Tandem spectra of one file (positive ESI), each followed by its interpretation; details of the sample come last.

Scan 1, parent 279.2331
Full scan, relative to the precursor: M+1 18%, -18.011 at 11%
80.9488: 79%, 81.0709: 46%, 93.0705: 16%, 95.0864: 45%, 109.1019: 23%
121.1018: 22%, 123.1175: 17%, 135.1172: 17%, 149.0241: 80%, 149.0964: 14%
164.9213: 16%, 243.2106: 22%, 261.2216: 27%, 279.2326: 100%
The ion is C18H31O2+. Likely class: Fatty Acyls. May be an in-source fragment. Estimated probability 1.00. RT 18 s. Collision energy 25.
Fragment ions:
  m/z 81.0709 C6H9+ (C12H22O2 lost)
  m/z 93.0705 C7H9+ (C11H22O2 lost)
  m/z 95.0864 C7H11+ (C11H20O2 lost)
  m/z 109.1019 C8H13+ (C10H18O2 lost)
  m/z 121.1018 C9H13+ (C9H18O2 lost)
  m/z 123.1175 C9H15+ (C9H16O2 lost)
  m/z 135.1172 C10H15+ (C8H16O2 lost)
  m/z 279.2326 precursor

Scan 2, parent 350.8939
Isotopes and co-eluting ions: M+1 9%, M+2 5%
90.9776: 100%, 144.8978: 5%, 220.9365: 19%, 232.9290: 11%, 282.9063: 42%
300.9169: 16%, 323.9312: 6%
Reads as inorganic or metal-containing ion. Estimated probability 0.80. RT 18 s. Collision energy 25.

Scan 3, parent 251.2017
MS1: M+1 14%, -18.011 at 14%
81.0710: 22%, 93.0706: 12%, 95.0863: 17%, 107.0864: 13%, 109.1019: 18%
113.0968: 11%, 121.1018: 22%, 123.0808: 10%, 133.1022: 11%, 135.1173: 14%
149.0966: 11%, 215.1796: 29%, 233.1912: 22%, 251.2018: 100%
The ion is C16H27O2+. Estimated probability 1.00. RT 18 s. Collision energy 25.
Fragment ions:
  m/z 81.0710 C6H9+ (C10H18O2 lost)
  m/z 93.0706 C7H9+ (C9H18O2 lost)
  m/z 95.0863 C7H11+ (C9H16O2 lost)
  m/z 107.0864 C8H11+ (C8H16O2 lost)
  m/z 109.1019 C8H13+ (C8H14O2 lost)
  m/z 113.0968 C7H13O+ (C9H14O lost)
  m/z 121.1018 C9H13+ (C7H14O2 lost)
  m/z 123.0808 C8H11O+ (C8H16O lost)
  m/z 133.1022 C10H13+ (C6H14O2 lost)
  m/z 135.1173 C10H15+ (C6H12O2 lost)
  m/z 149.0966 C10H13O+ (C6H14O lost)
  m/z 233.1912 C16H25O+ (H2O lost)
  m/z 251.2018 precursor

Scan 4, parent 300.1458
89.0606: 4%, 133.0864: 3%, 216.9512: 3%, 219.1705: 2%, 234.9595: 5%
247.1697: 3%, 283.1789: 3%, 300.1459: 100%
Ion formula probably C14H22NO6+. This spectrum alone may not be enough to confirm it. The spectrum may be mixed. RT 18 s. Collision energy 25.

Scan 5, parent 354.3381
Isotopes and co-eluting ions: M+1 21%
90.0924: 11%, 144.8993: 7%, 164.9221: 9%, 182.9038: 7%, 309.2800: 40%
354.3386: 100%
Ion C22H44NO2+, likely [M+H]+ of C22H43NO2; structure open. RT 18 s. Collision energy 25.

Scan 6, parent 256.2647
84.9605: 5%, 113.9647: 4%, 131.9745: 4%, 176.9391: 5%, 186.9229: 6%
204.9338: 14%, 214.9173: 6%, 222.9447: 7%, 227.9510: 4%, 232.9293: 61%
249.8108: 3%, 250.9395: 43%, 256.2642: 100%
Reads as inorganic or metal-containing ion. Estimated probability 0.80. The spectrum may be mixed. RT 19 s. Collision energy 25.

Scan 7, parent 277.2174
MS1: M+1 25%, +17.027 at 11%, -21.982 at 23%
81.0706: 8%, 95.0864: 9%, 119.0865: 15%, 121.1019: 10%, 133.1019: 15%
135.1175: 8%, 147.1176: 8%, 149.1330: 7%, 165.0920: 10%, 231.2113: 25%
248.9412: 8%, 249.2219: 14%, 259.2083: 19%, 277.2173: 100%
The ion is C18H29O2+. Estimated probability 1.00. RT 19 s. Collision energy 25.
Fragment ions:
  m/z 81.0706 C6H9+ (C12H20O2 lost)
  m/z 95.0864 C7H11+ (C11H18O2 lost)
  m/z 119.0865 C9H11+ (C9H18O2 lost)
  m/z 121.1019 C9H13+ (C9H16O2 lost)
  m/z 133.1019 C10H13+ (C8H16O2 lost)
  m/z 135.1175 C10H15+ (C8H14O2 lost)
  m/z 147.1176 C11H15+ (C7H14O2 lost)
  m/z 149.1330 C11H17+ (C7H12O2 lost)
  m/z 165.0920 C10H13O2+ (C8H16 lost)
  m/z 259.2083 C18H27O+ (H2O lost)
  m/z 277.2173 precursor

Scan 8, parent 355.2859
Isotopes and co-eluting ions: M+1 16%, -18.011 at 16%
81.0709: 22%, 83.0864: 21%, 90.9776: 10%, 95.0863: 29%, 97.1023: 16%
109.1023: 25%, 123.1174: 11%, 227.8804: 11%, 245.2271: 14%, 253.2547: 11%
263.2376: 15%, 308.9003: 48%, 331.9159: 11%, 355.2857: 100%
The ion is C21H39O4+. Estimated probability 0.99. RT 19 s. Collision energy 25.
Fragment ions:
  m/z 81.0709 C6H9+
  m/z 83.0864 C6H11+
  m/z 95.0863 C7H11+
  m/z 97.1023 C7H13+
  m/z 109.1023 C8H13+
  m/z 123.1174 C9H15+
  m/z 253.2547 C17H33O+ (C4H6O3 lost)
  m/z 355.2857 precursor

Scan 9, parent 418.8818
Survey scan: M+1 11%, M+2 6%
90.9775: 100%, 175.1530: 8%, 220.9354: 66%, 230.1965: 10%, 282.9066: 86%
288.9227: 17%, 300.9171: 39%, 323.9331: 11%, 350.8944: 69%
Reads as inorganic or metal-containing ion. Estimated probability 0.80. RT 19 s. Collision energy 25.

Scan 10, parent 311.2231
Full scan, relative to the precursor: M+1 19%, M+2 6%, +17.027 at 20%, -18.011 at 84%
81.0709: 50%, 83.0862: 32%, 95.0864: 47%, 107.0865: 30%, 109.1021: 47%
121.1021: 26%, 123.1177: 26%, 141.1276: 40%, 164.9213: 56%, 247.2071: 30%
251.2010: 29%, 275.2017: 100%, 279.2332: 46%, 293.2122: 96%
The ion is C18H31O4+. Estimated probability 0.97. RT 20 s. Collision energy 25.
Fragment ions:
  m/z 81.0709 C6H9+
  m/z 83.0862 C6H11+
  m/z 95.0864 C7H11+
  m/z 107.0865 C8H11+
  m/z 109.1021 C8H13+
  m/z 121.1021 C9H13+ (C9H18O4 lost)
  m/z 123.1177 C9H15+ (C9H16O4 lost)
  m/z 141.1276 C9H17O+ (C9H14O3 lost)
  m/z 247.2071 C17H27O+ (CH2O2 + H2O lost)

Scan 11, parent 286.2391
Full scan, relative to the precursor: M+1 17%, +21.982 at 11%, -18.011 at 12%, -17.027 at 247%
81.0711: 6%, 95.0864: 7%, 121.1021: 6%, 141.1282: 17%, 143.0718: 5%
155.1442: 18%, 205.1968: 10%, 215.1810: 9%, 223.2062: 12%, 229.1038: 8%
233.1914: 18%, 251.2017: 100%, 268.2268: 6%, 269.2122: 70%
Ion C16H32NO3+, likely [M+NH4]+ of C16H28O3; structure open. RT 20 s. Collision energy 25.

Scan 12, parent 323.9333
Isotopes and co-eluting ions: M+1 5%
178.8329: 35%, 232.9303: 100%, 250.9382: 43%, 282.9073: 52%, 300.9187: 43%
Reads as inorganic or metal-containing ion. Estimated probability 0.80. RT 20 s. Collision energy 25.

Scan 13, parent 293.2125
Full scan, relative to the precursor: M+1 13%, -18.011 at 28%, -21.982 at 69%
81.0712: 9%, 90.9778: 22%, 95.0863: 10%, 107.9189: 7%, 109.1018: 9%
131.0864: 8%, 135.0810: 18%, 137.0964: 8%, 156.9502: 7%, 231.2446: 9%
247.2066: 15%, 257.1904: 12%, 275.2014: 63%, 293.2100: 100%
Small ions: 131.0864 C10H11+, 109.1018 C8H13+, 95.0863 C7H11+, 81.0712 C6H9+. No formula scored well. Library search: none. RT 20 s. Collision energy 25.

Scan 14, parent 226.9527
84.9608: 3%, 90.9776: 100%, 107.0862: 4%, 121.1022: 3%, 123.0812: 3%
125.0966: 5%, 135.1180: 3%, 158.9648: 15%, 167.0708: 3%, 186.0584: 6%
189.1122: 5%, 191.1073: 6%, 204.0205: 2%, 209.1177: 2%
Likely salt cluster ion: C3HO4F3Na3+. Estimated probability 0.97. The spectrum may be mixed. RT 20 s. Collision energy 25.

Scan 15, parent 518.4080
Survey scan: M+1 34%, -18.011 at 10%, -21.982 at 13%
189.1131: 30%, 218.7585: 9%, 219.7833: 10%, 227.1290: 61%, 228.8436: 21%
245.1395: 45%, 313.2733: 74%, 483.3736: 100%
Ion formula probably C28H56NO7+. RT 21 s. Collision energy 25.
Fragment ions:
  m/z 189.1131 C9H17O4+
  m/z 227.1290 C12H19O4+
  m/z 245.1395 C12H21O5+
  m/z 483.3736 C28H51O6+ (H2O + NH3 lost)

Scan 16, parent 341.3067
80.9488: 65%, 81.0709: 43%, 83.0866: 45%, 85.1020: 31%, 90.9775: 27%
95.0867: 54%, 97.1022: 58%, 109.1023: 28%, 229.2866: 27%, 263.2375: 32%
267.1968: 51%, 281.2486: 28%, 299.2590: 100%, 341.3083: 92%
Ion formula probably C21H41O3+. The spectrum may be mixed. RT 21 s. Collision energy 25.

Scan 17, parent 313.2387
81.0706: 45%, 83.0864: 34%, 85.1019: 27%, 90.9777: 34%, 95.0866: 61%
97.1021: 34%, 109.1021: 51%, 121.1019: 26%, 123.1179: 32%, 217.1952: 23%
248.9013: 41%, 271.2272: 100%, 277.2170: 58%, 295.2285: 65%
The ion is C18H33O4+. Estimated probability 0.97. The spectrum may be mixed. RT 21 s. Collision energy 25.
Fragment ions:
  m/z 81.0706 C6H9+
  m/z 83.0864 C6H11+
  m/z 85.1019 C6H13+
  m/z 95.0866 C7H11+
  m/z 97.1021 C7H13+
  m/z 109.1021 C8H13+
  m/z 121.1019 C9H13+ (C9H20O4 lost)
  m/z 123.1179 C9H15+ (C9H18O4 lost)
  m/z 295.2285 C18H31O3+ (H2O lost)

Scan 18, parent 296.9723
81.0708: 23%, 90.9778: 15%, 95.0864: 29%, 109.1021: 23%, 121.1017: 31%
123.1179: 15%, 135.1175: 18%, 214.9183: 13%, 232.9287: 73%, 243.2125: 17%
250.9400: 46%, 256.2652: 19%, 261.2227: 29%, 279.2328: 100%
Small ions: 95.0864 C7H11+, 81.0708 C6H9+. No formula scored well. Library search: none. The spectrum may be mixed. RT 21 s. Collision energy 25.

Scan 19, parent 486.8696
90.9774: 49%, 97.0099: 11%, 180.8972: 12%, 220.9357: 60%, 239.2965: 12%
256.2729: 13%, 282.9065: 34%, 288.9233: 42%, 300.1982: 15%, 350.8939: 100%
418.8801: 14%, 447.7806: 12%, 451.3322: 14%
Reads as inorganic or metal-containing ion. Estimated probability 0.80. RT 21 s. Collision energy 25.

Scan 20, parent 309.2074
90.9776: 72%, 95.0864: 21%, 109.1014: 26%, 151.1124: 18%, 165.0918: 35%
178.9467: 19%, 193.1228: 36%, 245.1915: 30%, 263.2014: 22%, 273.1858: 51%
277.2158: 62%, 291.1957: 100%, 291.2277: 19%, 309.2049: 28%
The ion is C18H29O4+. This ion alone may not settle the call. The spectrum may be mixed. RT 22 s. Collision energy 25.

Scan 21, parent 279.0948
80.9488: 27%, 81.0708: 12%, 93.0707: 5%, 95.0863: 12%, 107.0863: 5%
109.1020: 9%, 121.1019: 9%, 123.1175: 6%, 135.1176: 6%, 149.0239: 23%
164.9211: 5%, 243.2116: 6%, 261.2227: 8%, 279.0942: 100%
Small ions: 95.0863 C7H11+, 93.0707 C7H9+, 81.0708 C6H9+. No formula scored well. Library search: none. The spectrum may be mixed. RT 22 s. Collision energy 25.

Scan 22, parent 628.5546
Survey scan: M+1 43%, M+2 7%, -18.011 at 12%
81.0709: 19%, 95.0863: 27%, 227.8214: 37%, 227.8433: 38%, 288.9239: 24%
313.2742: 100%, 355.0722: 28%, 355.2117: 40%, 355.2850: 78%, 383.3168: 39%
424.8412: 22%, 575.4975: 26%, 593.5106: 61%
The ion is C37H74NO6+. A better scan would help confirm this. RT 22 s. Collision energy 25.

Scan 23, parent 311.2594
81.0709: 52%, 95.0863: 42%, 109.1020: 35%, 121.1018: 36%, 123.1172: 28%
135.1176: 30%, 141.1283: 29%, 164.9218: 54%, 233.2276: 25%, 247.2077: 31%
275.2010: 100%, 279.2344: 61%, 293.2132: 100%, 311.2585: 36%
Ion formula probably C19H35O3+. May be an in-source fragment. Estimated probability 0.86. The spectrum may be mixed. RT 22 s. Collision energy 25.
Fragment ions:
  m/z 81.0709 C6H9+
  m/z 95.0863 C7H11+
  m/z 109.1020 C8H13+
  m/z 121.1018 C9H13+ (C10H22O3 lost)
  m/z 123.1172 C9H15+ (C10H20O3 lost)
  m/z 135.1176 C10H15+ (C9H20O3 lost)
  m/z 141.1283 C9H17O+ (C10H18O2 lost)
  m/z 233.2276 C17H29+ (C2H6O3 lost)
  m/z 247.2077 C17H27O+ (C2H8O2 lost)
  m/z 279.2344 C18H31O2+ (CH4O lost)
  m/z 311.2585 precursor

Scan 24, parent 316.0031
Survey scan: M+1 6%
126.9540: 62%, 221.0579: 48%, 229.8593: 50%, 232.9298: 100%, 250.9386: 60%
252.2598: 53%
Reads as inorganic or metal-containing ion. Estimated probability 0.65. RT 23 s. Collision energy 25.

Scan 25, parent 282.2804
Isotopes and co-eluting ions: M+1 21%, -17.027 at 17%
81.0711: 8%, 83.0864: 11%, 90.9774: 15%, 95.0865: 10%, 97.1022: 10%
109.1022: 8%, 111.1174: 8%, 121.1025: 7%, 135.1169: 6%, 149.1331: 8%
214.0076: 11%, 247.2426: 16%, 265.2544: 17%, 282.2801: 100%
Tentatively the lipid FA 18:1 amide (C18H35NO, [M+H]+). Estimated probability 0.58. RT 23 s. Collision energy 25.
Fragment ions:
  m/z 81.0711 C6H9+
  m/z 83.0864 C6H11+ (C12H25NO lost)
  m/z 95.0865 C7H11+ (C11H25NO lost)
  m/z 97.1022 C7H13+ (C11H23NO lost)
  m/z 109.1022 C8H13+ (C10H23NO lost)
  m/z 111.1174 C8H15+ (C10H21NO lost)
  m/z 121.1025 C9H13+ (C9H23NO lost)
  m/z 149.1331 C11H17+ (C7H19NO lost)
  m/z 265.2544 C18H33O+ (NH3 lost)
  m/z 282.2801 precursor

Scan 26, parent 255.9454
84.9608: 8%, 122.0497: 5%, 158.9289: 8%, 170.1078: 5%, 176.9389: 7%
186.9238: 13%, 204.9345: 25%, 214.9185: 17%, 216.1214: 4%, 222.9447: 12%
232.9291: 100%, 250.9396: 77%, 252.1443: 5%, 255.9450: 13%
Reads as inorganic or metal-containing ion. Estimated probability 0.80. The spectrum may be mixed. RT 23 s. Collision energy 25.

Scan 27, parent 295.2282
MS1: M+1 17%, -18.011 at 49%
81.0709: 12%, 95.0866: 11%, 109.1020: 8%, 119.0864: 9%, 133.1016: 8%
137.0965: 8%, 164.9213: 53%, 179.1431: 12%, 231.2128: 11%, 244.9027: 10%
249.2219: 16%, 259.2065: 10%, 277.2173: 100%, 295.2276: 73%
The ion is C18H31O3+. RT 23 s. Collision energy 25.

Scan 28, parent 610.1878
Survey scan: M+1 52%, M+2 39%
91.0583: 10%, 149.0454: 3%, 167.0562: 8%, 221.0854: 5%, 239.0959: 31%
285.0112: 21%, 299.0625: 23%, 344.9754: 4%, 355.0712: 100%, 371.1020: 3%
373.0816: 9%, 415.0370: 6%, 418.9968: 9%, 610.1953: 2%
Reads as siloxane background ion. Estimated probability 0.95. RT 23 s. Collision energy 25.

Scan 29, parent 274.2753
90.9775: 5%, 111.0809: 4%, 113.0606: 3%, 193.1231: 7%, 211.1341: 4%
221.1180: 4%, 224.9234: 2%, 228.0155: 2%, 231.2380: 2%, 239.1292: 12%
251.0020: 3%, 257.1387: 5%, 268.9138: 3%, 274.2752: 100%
Ion formula probably C16H36NO2+. The spectrum may be mixed. RT 24 s. Collision energy 25.

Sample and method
Organism or sample type: Mus musculus
Instrument: Thermo Q Exactive Plus Orbitrap
Study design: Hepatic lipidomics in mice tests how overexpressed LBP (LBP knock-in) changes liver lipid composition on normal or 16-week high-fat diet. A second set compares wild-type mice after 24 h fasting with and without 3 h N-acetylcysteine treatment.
Genotype: wild type
Material: liver
Method: positive mode, reversed phase C18
Treatment: normal diet
Time: 16 weeks
Title: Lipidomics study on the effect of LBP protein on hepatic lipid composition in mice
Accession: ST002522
